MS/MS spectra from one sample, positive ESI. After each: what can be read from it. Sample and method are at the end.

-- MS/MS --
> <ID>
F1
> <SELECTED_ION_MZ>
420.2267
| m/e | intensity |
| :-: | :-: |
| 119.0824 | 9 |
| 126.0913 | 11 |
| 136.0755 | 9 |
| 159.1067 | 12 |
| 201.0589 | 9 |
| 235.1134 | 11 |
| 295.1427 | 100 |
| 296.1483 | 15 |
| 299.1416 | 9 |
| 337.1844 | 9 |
C25H30N3O3+; most likely C25H29N3O3 as [M+H]+. No structure assigned. This scan alone may not settle the call. (p = 0.72). Eluted at 5.3 min.
Assigned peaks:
- 295.1427 C18H19N2O2+
- 235.1134 C17H15O+
- 136.0755 C8H10NO+
- 126.0913 C7H12NO+
- 119.0824 C4H11N2O2+

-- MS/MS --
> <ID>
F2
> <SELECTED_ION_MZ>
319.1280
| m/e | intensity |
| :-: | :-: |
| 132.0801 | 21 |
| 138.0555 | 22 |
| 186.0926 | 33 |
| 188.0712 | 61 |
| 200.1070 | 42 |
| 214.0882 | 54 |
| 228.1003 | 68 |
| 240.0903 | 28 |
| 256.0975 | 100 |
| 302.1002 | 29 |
Ion formula probably C16H19N2O5+. This scan alone may not settle the call. (p = 0.73). Eluted at 4.8 min.
Assigned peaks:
- 302.1002 C16H16NO5+
- 256.0975 C15H14NO3+
- 228.1003 C14H14NO2+
- 214.0882 C13H12NO2+
- 200.1070 C13H14NO+
- 188.0712 C11H10NO2+
- 186.0926 C12H12NO+
- 138.0555 C7H8NO2+
- 132.0801 C9H10N+

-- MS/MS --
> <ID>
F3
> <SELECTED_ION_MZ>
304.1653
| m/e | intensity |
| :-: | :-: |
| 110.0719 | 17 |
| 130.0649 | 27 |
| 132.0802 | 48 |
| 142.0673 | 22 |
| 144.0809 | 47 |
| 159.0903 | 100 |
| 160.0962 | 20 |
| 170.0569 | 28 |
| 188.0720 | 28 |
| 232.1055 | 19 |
[M+H]+ of C16H21N3O3; a weak lead is Val-trp, CC(C)C(N)C(=O)NC(Cc1c[nH]c2ccccc12)C(=O)O or something close to it. (p = 0.58). Eluted at 2.9 min.
Assigned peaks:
- 232.1055 C12H14N3O2+
- 188.0720 C11H10NO2+
- 170.0569 C6H8N3O3+
- 159.0903 C10H11N2+
- 144.0809 C10H10N+
- 132.0802 C9H10N+
- 130.0649 C9H8N+
- 110.0719 C5H8N3+
Possible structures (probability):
- tryptophylvaline, CC(C)C(NC(=O)C(N)Cc1c[nH]c2ccccc12)C(=O)O as [M+H]+ (22%)
- Val-trp, CC(C)C(N)C(=O)NC(Cc1c[nH]c2ccccc12)C(=O)O as [M+H]+ (5%)
- 2-(2-aminopentanoylamino)-3-(1H-indol-3-yl)propanoic acid, CCCC(N)C(=O)NC(Cc1c[nH]c2ccccc12)C(=O)O as [M+H]+ (4%)
- CC(=O)C=C(C)NC(Cc1c[nH]c2ccccc12)C(=O)O as [M+NH4]+ (4%)
- other (65%)

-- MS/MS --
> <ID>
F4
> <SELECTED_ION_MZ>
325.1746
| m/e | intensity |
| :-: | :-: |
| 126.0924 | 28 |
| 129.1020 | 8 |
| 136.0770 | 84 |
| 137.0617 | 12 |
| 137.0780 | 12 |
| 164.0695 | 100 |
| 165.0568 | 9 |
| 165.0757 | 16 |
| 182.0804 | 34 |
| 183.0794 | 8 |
Ion formula probably C16H25N2O5+. The call may need more than this one scan. (p = 0.70). Eluted at 3.8 min.
Assigned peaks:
- 183.0794 C13H11O+
- 182.0804 C9H12NO3+
- 164.0695 C9H10NO2+
- 136.0770 C8H10NO+
- 129.1020 C6H13N2O+
- 126.0924 C7H12NO+

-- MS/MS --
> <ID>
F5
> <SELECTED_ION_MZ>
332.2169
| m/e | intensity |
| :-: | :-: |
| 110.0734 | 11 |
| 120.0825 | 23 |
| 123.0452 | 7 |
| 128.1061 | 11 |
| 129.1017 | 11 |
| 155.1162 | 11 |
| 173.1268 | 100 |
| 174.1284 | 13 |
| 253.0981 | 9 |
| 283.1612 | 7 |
C15H30N3O5+; most likely C15H29N3O5 as [M+H]+. No structure assigned. Likely class: Carboxylic acids and derivatives. This scan alone may not settle the call. (p = 0.92). Eluted at 3.4 min.
Assigned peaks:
- 173.1268 C8H17N2O2+
- 155.1162 C8H15N2O+
- 129.1017 C6H13N2O+
- 128.1061 C7H14NO+
- 123.0452 C7H7O2+
- 120.0825 C8H10N+

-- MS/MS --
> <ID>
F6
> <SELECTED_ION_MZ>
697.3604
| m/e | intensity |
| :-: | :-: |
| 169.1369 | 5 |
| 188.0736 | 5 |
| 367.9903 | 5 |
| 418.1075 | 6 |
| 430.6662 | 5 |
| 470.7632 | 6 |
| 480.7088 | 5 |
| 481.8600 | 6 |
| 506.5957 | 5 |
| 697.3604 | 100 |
Ion formula probably C30H58NaO16+. This ion alone may not settle the call. Eluted at 4.2 min.

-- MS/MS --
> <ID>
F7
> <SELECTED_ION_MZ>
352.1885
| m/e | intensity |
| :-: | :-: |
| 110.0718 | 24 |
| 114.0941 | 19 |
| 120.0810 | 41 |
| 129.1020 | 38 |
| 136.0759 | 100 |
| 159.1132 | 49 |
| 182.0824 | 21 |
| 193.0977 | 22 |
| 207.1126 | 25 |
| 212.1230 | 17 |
C17H26N3O5+; most likely C17H25N3O5 as [M+H]+. No structure assigned. This scan alone may not settle the call. (p = 0.89). Eluted at 3.2 min.
Assigned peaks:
- 212.1230 C6H18N3O5+
- 207.1126 C11H15N2O2+
- 193.0977 C10H13N2O2+
- 182.0824 C9H12NO3+
- 159.1132 C7H15N2O2+
- 136.0759 C8H10NO+
- 129.1020 C6H13N2O+
- 120.0810 C8H10N+
- 110.0718 C5H8N3+

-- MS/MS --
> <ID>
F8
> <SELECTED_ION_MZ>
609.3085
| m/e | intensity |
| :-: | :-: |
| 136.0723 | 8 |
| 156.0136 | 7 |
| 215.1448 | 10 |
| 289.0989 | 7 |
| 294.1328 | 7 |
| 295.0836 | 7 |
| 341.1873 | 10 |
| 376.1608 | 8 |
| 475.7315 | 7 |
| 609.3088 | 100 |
Ion formula probably C26H50NaO14+. This ion alone may not settle the call. Eluted at 3.9 min.

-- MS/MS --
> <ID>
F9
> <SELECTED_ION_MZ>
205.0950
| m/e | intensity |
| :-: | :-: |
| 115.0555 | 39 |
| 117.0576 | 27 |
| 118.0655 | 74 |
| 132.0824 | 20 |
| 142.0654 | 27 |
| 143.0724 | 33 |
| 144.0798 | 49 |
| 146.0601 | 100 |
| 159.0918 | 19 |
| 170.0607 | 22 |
Tentatively Tryptophan, NC(Cc1c[nH]c2ccccc12)C(=O)O (C11H12N2O2, [M+H]+). Likely class: Indoles and derivatives. (p = 0.69). Eluted at 1.2 min.
Assigned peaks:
- 170.0607 C11H8NO+
- 159.0918 C10H11N2+
- 146.0601 C9H8NO+
- 144.0798 C10H10N+
- 142.0654 C10H8N+
- 132.0824 C9H10N+
- 118.0655 C8H8N+
- 115.0555 C9H7+
Possible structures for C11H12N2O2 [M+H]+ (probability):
- Tryptophan, NC(Cc1c[nH]c2ccccc12)C(=O)O (69%)
- other (31%)

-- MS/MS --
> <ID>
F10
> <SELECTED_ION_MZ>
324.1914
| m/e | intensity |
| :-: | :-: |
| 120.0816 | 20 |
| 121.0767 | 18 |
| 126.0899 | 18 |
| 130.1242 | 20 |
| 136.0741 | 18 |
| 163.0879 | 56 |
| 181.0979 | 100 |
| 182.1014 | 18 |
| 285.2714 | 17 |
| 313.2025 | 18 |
Formula candidates: C16H26N3O4+, score 0.18. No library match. Eluted at 3.1 min.

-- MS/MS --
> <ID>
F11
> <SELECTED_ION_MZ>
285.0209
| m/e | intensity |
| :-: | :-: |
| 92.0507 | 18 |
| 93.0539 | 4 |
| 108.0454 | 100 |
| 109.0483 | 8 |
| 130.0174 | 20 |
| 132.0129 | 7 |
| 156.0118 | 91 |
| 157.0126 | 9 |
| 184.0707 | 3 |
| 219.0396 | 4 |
Likely Sulfachloropyridazine, Nc1ccc(S(=O)(=O)Nc2ccc(Cl)nn2)cc1 (C10H9ClN4O2S, [M+H]+). Likely class: Benzene and substituted derivatives. (p = 0.88). Eluted at 3.6 min.
Assigned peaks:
- 156.0118 C6H6NO2S+
- 132.0129 C4H6NO2S+
- 130.0174 C4H5ClN3+
- 108.0454 C6H6NO+
- 92.0507 C6H6N+
Possible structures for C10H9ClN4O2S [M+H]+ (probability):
- Sulfachloropyridazine, Nc1ccc(S(=O)(=O)Nc2ccc(Cl)nn2)cc1 (88%)
- Sulfaclozine, Nc1ccc(S(=O)(=O)Nc2cncc(Cl)n2)cc1 (4%)
- other (8%)

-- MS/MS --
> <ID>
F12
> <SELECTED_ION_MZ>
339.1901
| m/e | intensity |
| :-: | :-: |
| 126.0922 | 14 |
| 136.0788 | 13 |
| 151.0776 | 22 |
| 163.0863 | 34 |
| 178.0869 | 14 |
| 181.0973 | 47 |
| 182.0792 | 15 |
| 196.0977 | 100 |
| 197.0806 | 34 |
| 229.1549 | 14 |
Formula candidates: C17H27N2O5+, score 0.18. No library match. Eluted at 3.7 min.

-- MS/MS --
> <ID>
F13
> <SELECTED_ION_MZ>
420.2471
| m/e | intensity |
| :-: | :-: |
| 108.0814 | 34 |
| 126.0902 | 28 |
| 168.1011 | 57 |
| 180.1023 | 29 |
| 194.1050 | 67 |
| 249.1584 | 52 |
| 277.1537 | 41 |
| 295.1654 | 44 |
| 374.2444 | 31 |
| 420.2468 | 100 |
Ion formula probably C22H34N3O5+. This scan alone may not settle the call. (p = 0.72). Eluted at 4.7 min.
Assigned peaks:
- 420.2468 C22H34N3O5+ precursor
- 374.2444 C21H32N3O3+
- 295.1654 C15H23N2O4+
- 277.1537 C15H21N2O3+
- 249.1584 C14H21N2O2+
- 180.1023 C10H14NO2+
- 168.1011 C9H14NO2+
- 126.0902 C7H12NO+
- 108.0814 C7H10N+

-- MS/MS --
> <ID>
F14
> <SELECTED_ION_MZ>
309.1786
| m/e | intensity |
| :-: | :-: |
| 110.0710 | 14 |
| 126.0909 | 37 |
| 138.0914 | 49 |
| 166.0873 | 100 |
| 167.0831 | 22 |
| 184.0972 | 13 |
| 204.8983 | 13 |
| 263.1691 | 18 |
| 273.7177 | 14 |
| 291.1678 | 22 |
Ion formula probably C16H25N2O4+. This scan alone may not settle the call. Much of the strong signal is not assigned to this ion. Eluted at 4.5 min.

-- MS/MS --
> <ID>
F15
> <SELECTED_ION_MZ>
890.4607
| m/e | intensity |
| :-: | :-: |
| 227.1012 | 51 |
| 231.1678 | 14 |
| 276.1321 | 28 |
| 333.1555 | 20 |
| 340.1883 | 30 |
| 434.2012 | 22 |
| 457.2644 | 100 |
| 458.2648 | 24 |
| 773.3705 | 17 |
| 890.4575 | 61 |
C41H64N9O13+; most likely C41H63N9O13 as [M+H]+. No structure assigned. (p = 0.80). Eluted at 4.3 min.

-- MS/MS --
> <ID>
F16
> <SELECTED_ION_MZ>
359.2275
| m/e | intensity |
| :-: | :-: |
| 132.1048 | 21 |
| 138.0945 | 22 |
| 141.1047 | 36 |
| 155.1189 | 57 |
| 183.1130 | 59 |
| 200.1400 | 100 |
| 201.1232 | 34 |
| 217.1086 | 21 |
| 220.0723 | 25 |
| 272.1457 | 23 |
[M+H]+ of C16H30N4O5; a weak lead is Asn-Ile-Leu, CCC(C)C(NC(=O)C(N)CC(N)=O)C(=O)NC(CC(C)C)C(=O)O or something close to it. This scan alone may not settle the call. (p = 0.51). Eluted at 3.5 min.
Assigned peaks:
- 217.1086 C10H17O5+
- 201.1232 C9H17N2O3+
- 200.1400 C9H18N3O2+
- 183.1130 C9H15N2O2+
- 155.1189 C8H15N2O+

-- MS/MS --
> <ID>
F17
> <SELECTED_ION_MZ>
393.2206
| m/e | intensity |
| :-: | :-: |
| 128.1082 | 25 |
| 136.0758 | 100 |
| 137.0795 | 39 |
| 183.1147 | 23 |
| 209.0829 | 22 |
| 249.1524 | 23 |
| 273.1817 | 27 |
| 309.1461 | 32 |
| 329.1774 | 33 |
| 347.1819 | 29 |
Precursor loses C2H6O to 347.1819. No confident formula. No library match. Eluted at 3.5 min.

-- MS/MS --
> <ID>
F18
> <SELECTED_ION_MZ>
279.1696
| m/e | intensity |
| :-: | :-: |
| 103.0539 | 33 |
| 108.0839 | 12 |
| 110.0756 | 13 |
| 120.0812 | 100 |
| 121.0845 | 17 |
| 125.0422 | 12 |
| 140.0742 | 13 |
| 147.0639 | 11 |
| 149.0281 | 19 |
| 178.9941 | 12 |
C15H23N2O3+; most likely C15H22N2O3 as [M+H]+. No structure assigned. Eluted at 3.6 min.

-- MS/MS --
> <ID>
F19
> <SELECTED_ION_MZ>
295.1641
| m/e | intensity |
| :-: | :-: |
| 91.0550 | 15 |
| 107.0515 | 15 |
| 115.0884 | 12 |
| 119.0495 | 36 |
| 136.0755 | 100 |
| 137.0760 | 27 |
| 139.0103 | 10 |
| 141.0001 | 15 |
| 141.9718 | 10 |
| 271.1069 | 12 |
C15H23N2O4+; most likely C15H22N2O4 as [M+H]+. No structure assigned. (p = 0.80). Eluted at 2.4 min.
Assigned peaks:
- 136.0755 C8H10NO+
- 119.0495 C8H7O+
- 115.0884 C5H11N2O+
- 91.0550 C7H7+

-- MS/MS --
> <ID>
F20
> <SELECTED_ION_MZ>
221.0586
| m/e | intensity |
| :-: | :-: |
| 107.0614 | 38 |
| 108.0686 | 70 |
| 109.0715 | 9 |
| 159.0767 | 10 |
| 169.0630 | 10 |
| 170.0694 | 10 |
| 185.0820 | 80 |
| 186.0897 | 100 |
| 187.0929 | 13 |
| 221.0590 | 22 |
C10H10ClN4+; most likely C10H9ClN4 as [M+H]+. No structure assigned. This scan alone may not settle the call. (p = 0.91). Eluted at 1.0 min.
Assigned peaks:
- 221.0590 C10H10ClN4+ precursor
- 185.0820 C10H9N4+
- 170.0694 C10H8N3+
- 107.0614 C6H7N2+
Possible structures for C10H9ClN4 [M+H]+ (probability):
- 4-N-(6-chloropyridazin-3-yl)benzene-1,4-diamine, Nc1ccc(Nc2ccc(Cl)nn2)cc1 (26%)
- 4-N-(5-chloropyrimidin-2-yl)benzene-1,4-diamine, Nc1ccc(Nc2ncc(Cl)cn2)cc1 (4%)
- Nc1ccc(Nc2nccc(Cl)n2)cc1 (in silico) (3%)
- other (67%)

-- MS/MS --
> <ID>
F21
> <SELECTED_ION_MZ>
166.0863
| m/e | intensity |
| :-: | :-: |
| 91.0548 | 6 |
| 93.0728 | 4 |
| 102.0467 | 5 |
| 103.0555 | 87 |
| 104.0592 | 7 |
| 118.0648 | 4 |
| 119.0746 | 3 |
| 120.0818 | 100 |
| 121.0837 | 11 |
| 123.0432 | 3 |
[M+H]+ of C9H11NO2; a weak lead is Phenylalanine, NC(Cc1ccccc1)C(=O)O or something close to it. (p = 0.52). Eluted at 0.6 min.
Assigned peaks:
- 120.0818 C8H10N+
- 103.0555 C8H7+
- 91.0548 C7H7+
Possible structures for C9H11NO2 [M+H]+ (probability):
- Phenylalanine, NC(Cc1ccccc1)C(=O)O (35%)
- other (65%)

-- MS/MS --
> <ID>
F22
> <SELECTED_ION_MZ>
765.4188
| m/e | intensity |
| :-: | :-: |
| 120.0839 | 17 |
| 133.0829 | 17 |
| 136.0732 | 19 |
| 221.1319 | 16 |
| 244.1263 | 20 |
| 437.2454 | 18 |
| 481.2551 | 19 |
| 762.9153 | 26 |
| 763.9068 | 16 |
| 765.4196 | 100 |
Ion formula probably C37H65O16+. This scan alone may not settle the call. Eluted at 5.2 min.

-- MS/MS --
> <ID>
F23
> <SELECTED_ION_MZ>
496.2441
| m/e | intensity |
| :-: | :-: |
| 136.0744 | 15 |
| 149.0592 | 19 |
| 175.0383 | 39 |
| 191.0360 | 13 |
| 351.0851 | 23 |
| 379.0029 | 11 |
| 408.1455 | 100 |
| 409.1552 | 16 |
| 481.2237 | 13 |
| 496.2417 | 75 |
C27H34N3O6+; most likely C27H33N3O6 as [M+H]+. No structure assigned. This scan alone may not settle the call. (p = 0.91). Eluted at 3.8 min.
Assigned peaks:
- 496.2417 C27H34N3O6+ precursor
- 408.1455 C23H22NO6+
- 351.0851 C20H15O6+
- 175.0383 C10H7O3+
- 149.0592 C9H9O2+
- 136.0744 C8H10NO+
Possible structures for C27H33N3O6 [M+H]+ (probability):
- COc1ccc2cc1Oc1cc(cc(OC)c1O)C=CC(=O)NCCCCNCCCNC(=O)C=C2 (6%)
- COc1cc2ccc1Oc1cc(cc(OC)c1O)C=CC(=O)NCCCCNCCCNC(=O)C=C2 (in silico) (4%)
- COc1c2ccc(c1OC)Oc1cc(ccc1O)C=CC(=O)NCCCNCCCCNC(=O)C=C2 (3%)
- other (87%)

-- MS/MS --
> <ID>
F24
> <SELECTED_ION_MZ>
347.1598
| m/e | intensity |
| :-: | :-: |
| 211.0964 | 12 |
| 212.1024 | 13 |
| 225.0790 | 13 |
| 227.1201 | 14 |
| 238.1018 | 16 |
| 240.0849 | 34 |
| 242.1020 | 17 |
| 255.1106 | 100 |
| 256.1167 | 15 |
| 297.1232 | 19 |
Formula candidates: C18H23N2O5+, score 0.44. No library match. Eluted at 4.7 min.

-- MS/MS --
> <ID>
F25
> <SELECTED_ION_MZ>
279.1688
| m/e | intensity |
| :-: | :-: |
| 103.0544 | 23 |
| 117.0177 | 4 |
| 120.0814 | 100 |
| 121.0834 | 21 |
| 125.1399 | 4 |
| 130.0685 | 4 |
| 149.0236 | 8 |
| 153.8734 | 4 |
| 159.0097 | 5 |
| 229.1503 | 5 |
C15H23N2O3+; most likely C15H22N2O3 as [M+H]+. No structure assigned. Likely class: Carboxylic acids and derivatives. (p = 0.88). Eluted at 3.0 min.
Assigned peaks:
- 149.0236 C8H5O3+
- 120.0814 C8H10N+
- 103.0544 C8H7+
Possible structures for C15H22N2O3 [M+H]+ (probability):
- H-Phe-Leu-OH, CC(C)CC(NC(=O)C(N)Cc1ccccc1)C(=O)O (14%)
- Phenylalanylisoleucine, CCC(C)C(NC(=O)C(N)Cc1ccccc1)C(=O)O (8%)
- other (78%)

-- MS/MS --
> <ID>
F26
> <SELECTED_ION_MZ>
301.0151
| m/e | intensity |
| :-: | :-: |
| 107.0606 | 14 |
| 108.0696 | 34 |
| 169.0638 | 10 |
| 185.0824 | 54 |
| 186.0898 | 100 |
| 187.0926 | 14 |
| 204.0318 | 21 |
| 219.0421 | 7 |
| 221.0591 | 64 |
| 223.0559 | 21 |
Precursor loses SO3 to 221.0591. Formula candidates: C10H10ClN4O3S+, score 0.13. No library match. Eluted at 0.6 min.

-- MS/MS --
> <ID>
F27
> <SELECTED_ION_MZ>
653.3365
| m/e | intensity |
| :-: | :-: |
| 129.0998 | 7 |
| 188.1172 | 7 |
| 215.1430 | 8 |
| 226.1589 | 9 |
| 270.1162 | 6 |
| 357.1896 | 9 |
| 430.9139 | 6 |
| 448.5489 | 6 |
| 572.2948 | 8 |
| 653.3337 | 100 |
Ion formula probably C28H54NaO15+. This ion alone may not settle the call. Eluted at 4.1 min.

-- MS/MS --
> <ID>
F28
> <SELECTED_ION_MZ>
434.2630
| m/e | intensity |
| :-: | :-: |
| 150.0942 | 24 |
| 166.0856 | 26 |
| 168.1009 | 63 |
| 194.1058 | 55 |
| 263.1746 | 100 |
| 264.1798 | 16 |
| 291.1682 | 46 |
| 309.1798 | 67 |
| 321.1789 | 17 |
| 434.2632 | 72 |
Ion formula probably C23H36N3O5+. This scan alone may not settle the call. (p = 0.74). Eluted at 5.1 min.
Assigned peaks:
- 434.2632 C23H36N3O5+ precursor
- 321.1789 C17H25N2O4+
- 309.1798 C16H25N2O4+
- 291.1682 C16H23N2O3+
- 263.1746 C15H23N2O2+
- 168.1009 C9H14NO2+
- 166.0856 C9H12NO2+

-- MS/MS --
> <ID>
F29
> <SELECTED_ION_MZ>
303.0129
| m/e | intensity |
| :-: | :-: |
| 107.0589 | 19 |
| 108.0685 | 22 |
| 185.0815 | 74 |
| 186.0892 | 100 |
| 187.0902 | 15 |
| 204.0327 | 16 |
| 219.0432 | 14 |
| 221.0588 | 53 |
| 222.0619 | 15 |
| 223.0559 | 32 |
Precursor loses SO3 to 223.0559. Formula candidates: C10H12ClN4OS2+, score 0.09. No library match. Eluted at 0.9 min.

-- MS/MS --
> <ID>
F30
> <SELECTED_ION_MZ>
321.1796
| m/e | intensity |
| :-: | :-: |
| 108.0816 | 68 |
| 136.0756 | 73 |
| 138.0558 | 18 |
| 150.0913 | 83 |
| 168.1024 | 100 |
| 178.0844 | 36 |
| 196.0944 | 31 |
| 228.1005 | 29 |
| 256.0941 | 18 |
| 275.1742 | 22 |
C17H25N2O4+; most likely C17H24N2O4 as [M+H]+. No structure assigned. This scan alone may not settle the call. (p = 0.86). Eluted at 5.1 min.
Assigned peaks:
- 275.1742 C16H23N2O2+
- 228.1005 C14H14NO2+
- 178.0844 C10H12NO2+
- 168.1024 C9H14NO2+
- 150.0913 C9H12NO+
- 138.0558 C7H8NO2+
- 136.0756 C8H10NO+
- 108.0816 C7H10N+

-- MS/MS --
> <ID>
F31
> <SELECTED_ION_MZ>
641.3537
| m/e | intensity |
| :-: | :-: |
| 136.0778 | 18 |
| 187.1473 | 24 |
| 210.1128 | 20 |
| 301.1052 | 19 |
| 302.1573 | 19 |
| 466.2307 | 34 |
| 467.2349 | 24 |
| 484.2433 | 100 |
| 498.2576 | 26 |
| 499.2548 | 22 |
Ion formula probably C34H49N4O8+. This ion alone may not settle the call. (p = 0.76). Eluted at 5.2 min.
Assigned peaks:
- 498.2576 C27H36N3O6+
- 467.2349 C23H35N2O8+
- 466.2307 C26H32N3O5+
- 210.1128 C11H16NO3+
- 187.1473 C14H19+

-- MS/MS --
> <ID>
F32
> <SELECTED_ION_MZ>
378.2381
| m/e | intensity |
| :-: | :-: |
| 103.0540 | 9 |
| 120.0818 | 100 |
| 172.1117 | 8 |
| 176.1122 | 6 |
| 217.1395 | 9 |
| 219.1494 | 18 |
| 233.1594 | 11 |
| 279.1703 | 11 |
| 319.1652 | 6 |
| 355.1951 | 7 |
Ion formula probably C20H32N3O4+. (p = 0.56). Eluted at 4.2 min.
Assigned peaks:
- 319.1652 C17H23N2O4+
- 279.1703 C15H23N2O3+
- 219.1494 C13H19N2O+
- 172.1117 C12H14N+
- 120.0818 C8H10N+
- 103.0540 C8H7+
Possible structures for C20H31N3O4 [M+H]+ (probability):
- Phe-Val-Leu, CC(C)CC(NC(=O)C(NC(=O)C(N)Cc1ccccc1)C(C)C)C(=O)O (10%)
- Phe-Val-Ile, CCC(C)C(NC(=O)C(NC(=O)C(N)Cc1ccccc1)C(C)C)C(=O)O (8%)
- Val-Phe-Ile, CCC(C)C(NC(=O)C(Cc1ccccc1)NC(=O)C(N)C(C)C)C(=O)O (5%)
- Phe-Leu-Val, CC(C)CC(NC(=O)C(N)Cc1ccccc1)C(=O)NC(C(=O)O)C(C)C (5%)
- Val-Phe-Leu, CC(C)CC(NC(=O)C(Cc1ccccc1)NC(=O)C(N)C(C)C)C(=O)O (4%)
- other (68%)

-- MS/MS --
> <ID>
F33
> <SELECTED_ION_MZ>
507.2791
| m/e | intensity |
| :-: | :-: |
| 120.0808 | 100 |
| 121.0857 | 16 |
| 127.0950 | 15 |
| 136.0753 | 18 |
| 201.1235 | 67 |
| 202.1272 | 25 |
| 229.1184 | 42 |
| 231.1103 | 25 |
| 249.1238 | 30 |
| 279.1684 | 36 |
Ion formula probably C25H39N4O7+. This scan alone may not settle the call. (p = 0.80). Eluted at 4.5 min.
Assigned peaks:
- 249.1238 C13H17N2O3+
- 229.1184 C10H17N2O4+
- 201.1235 C9H17N2O3+
- 136.0753 C8H10NO+
- 120.0808 C8H10N+
Possible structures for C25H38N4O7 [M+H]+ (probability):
- CC(C)CC(NC(=O)C(NC(=O)C(N)CCC(=O)O)C(C)C)C(=O)NC(Cc1ccccc1)C(=O)O (25%)
- CC(C)CC(NC(=O)C(Cc1ccccc1)NC(=O)C(NC(=O)C(N)CCC(=O)O)C(C)C)C(=O)O (in silico) (3%)
- other (72%)

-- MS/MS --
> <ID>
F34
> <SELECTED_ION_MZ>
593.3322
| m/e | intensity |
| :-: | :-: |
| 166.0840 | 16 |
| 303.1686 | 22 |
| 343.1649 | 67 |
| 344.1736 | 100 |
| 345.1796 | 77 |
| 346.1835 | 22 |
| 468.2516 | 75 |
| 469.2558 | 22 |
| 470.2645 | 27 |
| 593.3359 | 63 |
C33H45N4O6+; most likely C33H44N4O6 as [M+H]+. No structure assigned. (p = 0.80). Eluted at 5.3 min.
Assigned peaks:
- 593.3359 C33H45N4O6+ precursor
- 344.1736 C22H22N3O+
Possible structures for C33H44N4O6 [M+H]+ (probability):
- CCC1=C(C)C(=O)NC1CC1=NC(=Cc2[nH]c(CC3NC(=O)C(CC)C3C)c(C)c2CCC(=O)O)C(CCC(=O)O)=C1C (in silico) (12%)
- CCC=C(C)C(Cc1[nH]c(C=C2N=C(CC3NC(=O)C(C)=C3CC)C(C)=C2CCC(=O)O)c(CCC(=O)O)c1C)NC=O (4%)
- other (84%)

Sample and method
Organism: Homo sapiens
MS platform: maXis
Study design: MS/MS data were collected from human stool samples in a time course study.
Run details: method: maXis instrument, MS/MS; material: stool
Study: Human Stool Study from Human Stool
MassIVE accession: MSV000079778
